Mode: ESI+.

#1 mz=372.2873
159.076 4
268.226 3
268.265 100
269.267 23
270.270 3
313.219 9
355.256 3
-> Best ion formula, uncertain: C19H38N3O4+. This scan alone may not settle the call. Observed at 5.2 min.

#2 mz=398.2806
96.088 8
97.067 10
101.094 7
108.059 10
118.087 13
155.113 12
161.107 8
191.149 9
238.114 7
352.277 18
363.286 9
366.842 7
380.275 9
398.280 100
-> Neutral losses: CH2O2 to 352.277. By mass alone: 118.087 C5H12NO2+. Observed at 5.3 min.

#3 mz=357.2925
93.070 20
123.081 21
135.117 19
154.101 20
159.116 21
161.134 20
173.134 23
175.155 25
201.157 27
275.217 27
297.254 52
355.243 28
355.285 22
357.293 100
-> By mass alone: 135.117 C10H15+, 93.070 C7H9+. Observed at 5.4 min.

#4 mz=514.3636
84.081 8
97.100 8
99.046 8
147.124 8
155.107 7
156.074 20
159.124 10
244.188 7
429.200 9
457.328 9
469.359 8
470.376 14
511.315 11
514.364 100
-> Neutral losses: CO2 to 470.376. By mass alone: 147.124 C5H15N4O+, 84.081 C5H10N+. Commonly read as 84.081 (lysine or pipecolate immonium), though other structures fit. Observed at 5.5 min.

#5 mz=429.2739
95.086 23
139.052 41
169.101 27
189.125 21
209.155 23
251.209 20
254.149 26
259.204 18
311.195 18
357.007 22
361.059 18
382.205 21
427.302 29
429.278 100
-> By mass alone: 169.101 C13H13+, 95.086 C7H11+. Observed at 5.5 min.

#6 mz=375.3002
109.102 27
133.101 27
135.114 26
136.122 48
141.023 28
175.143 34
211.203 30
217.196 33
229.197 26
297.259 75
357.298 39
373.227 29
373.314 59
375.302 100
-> By mass alone: 133.101 C10H13+, 109.102 C8H13+. Observed at 5.6 min.

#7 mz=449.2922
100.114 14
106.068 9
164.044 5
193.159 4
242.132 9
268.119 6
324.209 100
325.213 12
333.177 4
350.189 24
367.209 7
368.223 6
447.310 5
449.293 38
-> Best ion formula, uncertain: C27H37N4O2+. Observed at 5.7 min.
Annotated peaks: m/z 164.044 C7H6N3O2+; m/z 193.159 C13H21O+; m/z 324.209 C20H26N3O+; m/z 350.189 C21H24N3O2+ loss of C6H13N; m/z 449.293 precursor
Chance of each structure for C27H36N4O2 [M+H]+: 38% O=C(Nc1ccc(Cc2ccc(NC(=O)NC3CCCCC3)cc2)cc1)NC1CCCCC1; 62% none of these

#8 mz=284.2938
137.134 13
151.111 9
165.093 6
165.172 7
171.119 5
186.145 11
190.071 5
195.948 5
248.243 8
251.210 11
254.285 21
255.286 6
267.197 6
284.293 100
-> Ion C18H38NO+, likely [M+H]+ of C18H37NO; structure open. Observed at 5.7 min.

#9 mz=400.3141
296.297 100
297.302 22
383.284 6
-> Formula candidates: C21H42N3O4+ (54% of fragment height). Top candidate: [M+H]+ of C21H41N3O4. Observed at 5.8 min.

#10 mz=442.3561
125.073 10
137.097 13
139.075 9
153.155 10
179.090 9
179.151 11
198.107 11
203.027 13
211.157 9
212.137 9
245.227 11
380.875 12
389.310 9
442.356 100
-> By mass alone: 137.097 C9H13O+. Observed at 5.8 min.

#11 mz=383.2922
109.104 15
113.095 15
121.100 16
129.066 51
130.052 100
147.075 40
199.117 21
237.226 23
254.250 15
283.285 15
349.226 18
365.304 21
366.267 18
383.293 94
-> Tentatively the lipid FA 16:1 amide of glutamine (C21H38N2O4, [M+H]+). Observed at 5.9 min.

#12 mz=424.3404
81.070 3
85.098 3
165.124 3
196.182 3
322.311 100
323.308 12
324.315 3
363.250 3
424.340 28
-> Formula candidates: C25H46NO4+ (37% of fragment height). Observed at 6.1 min.

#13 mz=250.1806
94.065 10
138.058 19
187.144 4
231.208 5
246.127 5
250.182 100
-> Best ion formula, uncertain: C15H24NO2+. Observed at 6.2 min.

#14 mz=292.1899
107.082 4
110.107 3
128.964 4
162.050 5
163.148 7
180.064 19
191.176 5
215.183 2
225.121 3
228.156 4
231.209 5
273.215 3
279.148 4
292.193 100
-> Neutral losses: C5H7NO3 to 163.148. By mass alone: 163.148 C12H19+. Observed at 6.3 min.

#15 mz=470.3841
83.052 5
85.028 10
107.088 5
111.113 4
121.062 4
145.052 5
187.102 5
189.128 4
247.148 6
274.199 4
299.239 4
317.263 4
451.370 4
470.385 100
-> No confident match or formula. Observed at 6.4 min.

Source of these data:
Organism: Homo sapiens
Instrument: maXis
Preparation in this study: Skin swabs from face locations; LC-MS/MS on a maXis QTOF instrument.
Material: facial skin swab
Time: day 14, 0 hours after use
Treatment: Colgate facial cleanser
Dataset: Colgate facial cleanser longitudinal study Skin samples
